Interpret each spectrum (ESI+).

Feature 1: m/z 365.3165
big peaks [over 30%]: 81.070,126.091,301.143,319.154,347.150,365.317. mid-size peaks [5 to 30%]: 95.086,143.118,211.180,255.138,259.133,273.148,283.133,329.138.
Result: Low-mass fragments fit 143.118 C7H15N2O+, 126.091 C7H12NO+, 95.086 C7H11+, 81.070 C6H9+. RT 5.7 min.

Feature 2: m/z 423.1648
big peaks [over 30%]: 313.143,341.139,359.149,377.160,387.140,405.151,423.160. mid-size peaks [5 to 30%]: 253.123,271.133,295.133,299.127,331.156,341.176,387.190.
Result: No annotation. RT 5.3 min.

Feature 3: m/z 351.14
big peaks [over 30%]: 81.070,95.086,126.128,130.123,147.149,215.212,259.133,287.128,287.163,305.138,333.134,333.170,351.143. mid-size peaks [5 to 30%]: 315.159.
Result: Low-mass fragments fit 147.149 C7H19N2O+, 130.123 C7H16NO+, 126.128 C8H16N+, 95.086 C7H11+, 81.070 C6H9+. RT 5.6 min.

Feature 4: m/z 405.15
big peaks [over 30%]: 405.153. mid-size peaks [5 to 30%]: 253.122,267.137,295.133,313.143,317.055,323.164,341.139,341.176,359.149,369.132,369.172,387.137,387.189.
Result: Likely metal adduct ion. RT 5.4 min.

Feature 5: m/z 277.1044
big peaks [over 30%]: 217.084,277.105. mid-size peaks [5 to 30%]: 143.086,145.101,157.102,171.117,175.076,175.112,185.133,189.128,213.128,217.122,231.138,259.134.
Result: No confident match or formula. RT 5.8 min.

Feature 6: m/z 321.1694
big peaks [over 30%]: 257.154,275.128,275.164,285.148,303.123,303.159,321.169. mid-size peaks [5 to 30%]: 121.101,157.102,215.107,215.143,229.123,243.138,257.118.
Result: Low-mass fragments fit 121.101 C9H13+. RT 5.6 min.

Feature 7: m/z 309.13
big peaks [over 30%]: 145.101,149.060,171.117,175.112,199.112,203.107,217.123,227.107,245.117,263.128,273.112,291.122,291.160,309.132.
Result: Low-mass fragments fit 171.117 C13H15+. RT 5.2 min.

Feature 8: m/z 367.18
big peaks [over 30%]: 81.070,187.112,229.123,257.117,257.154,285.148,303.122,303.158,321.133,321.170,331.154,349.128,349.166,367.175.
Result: Likely calcium adduct ion: CaC18H31O5+. RT 5.7 min.

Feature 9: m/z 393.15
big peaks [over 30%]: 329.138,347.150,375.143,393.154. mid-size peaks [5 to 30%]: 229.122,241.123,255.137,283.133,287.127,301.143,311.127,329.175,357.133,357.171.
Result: Likely calcium adduct ion: CaC15H31NO6S+. RT 5.2 min.

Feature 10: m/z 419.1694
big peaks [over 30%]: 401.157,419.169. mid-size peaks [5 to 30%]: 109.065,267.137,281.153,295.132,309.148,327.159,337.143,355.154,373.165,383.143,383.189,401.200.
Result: Low-mass fragments fit 109.065 C7H9O+. RT 5.6 min.

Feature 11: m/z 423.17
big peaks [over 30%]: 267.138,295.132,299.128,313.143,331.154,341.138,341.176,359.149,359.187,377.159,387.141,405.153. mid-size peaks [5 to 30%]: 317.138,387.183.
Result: Likely metal adduct ion. RT 5.2 min.

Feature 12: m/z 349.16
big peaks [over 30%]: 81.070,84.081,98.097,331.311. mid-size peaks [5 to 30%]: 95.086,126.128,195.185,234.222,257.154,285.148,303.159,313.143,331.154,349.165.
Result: Low-mass fragments fit 126.128 C8H16N+, 98.097 C6H12N+, 95.086 C7H11+, 84.081 C5H10N+, 81.070 C6H9+. Possible markers: 84.081 (lysine or pipecolate immonium). RT 5.7 min.

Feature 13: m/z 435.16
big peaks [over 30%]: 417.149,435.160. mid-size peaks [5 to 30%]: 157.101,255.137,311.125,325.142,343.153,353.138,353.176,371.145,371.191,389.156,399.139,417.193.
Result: Likely calcium adduct ion: CaC17H33NO7S+. RT 5.4 min.

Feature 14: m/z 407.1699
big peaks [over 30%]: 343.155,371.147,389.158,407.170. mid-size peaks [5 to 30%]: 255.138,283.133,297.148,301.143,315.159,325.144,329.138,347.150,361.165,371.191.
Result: No annotation. RT 5.6 min.

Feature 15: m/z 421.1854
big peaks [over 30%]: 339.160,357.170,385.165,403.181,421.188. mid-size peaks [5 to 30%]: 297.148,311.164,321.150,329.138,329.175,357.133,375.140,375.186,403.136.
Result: Not annotated. RT 5.4 min.

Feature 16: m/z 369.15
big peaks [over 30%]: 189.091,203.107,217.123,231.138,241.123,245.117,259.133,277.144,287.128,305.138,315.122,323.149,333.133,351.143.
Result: Unknown. RT 5.2 min.

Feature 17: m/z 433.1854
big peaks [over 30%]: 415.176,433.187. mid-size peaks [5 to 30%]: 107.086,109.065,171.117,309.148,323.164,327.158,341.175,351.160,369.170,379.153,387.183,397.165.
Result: Low-mass fragments fit 171.117 C13H15+, 109.065 C7H9O+, 107.086 C8H11+. RT 5.8 min.

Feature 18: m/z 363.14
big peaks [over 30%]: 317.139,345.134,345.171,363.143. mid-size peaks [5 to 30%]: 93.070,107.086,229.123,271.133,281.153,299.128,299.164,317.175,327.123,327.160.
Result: Low-mass fragments fit 107.086 C8H11+, 93.070 C7H9+. RT 5.5 min.

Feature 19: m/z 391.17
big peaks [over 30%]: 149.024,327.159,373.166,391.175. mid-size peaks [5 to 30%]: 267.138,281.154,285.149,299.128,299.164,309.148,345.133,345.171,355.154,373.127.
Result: Likely calcium adduct ion: CaC16H33NO5S+. RT 5.6 min.

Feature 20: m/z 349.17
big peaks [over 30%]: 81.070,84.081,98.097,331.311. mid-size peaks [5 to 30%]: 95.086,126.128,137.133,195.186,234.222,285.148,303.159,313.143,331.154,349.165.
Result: Low-mass fragments fit 137.133 C10H17+, 126.128 C8H16N+, 98.097 C6H12N+, 95.086 C7H11+, 84.081 C5H10N+, 81.070 C6H9+. Possible markers: 84.081 (lysine or pipecolate immonium). RT 5.6 min.

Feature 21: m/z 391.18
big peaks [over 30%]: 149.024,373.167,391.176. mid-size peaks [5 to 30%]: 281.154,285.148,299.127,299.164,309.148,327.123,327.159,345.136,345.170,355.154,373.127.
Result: Not annotated. RT 5.5 min.

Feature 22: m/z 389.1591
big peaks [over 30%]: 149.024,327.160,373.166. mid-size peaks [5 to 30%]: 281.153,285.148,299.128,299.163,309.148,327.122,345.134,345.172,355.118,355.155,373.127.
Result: No annotation. RT 5.3 min.

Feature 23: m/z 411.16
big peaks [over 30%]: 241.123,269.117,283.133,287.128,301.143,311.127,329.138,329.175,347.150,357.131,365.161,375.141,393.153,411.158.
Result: Likely metal adduct ion. RT 5.4 min.

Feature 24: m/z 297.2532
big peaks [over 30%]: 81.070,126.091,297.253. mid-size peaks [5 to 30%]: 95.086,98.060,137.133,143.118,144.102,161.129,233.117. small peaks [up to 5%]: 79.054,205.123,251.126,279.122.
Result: Low-mass fragments fit 161.129 C7H17N2O2+, 144.102 C7H14NO2+, 143.118 C7H15N2O+, 137.133 C10H17+, 126.091 C7H12NO+, 98.060 C5H8NO+, 95.086 C7H11+, 81.070 C6H9+. RT 5.6 min.

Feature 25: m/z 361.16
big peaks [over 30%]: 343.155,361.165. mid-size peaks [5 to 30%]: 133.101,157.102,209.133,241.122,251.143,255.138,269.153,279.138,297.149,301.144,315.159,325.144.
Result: Low-mass fragments fit 133.101 C10H13+. RT 5.8 min.

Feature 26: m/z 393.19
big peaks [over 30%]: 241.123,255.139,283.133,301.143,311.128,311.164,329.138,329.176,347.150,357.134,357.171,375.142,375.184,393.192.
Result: No confident match or formula. RT 5.6 min.

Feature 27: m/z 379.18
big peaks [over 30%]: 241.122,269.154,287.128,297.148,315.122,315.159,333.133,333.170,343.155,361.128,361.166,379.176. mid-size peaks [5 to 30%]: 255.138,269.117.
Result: Likely calcium adduct ion: CaC16H34NO4Cl+. RT 5.4 min.

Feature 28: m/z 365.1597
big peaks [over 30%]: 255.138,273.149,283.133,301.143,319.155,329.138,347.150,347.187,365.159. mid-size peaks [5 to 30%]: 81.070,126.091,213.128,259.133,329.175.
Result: Low-mass fragments fit 126.091 C7H12NO+, 81.070 C6H9+. RT 5.7 min.

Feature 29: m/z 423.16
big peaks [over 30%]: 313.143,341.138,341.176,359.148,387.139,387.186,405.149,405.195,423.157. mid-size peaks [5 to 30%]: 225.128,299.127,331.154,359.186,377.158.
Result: Likely calcium adduct ion: CaC16H33NO7S+. A better scan would help confirm this. RT 5.4 min.

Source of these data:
Source given for the study: environmental samples
Mass spectrometer: Q Exactive
Study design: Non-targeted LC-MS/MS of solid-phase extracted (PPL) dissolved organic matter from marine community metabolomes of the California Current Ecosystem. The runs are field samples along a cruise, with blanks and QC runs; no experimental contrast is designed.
Sample: extract: PPL solid-phase extraction, methanol elution; method: C18 reverse phase, positive ESI, Q Exactive; material: seawater dissolved organic matter
Study: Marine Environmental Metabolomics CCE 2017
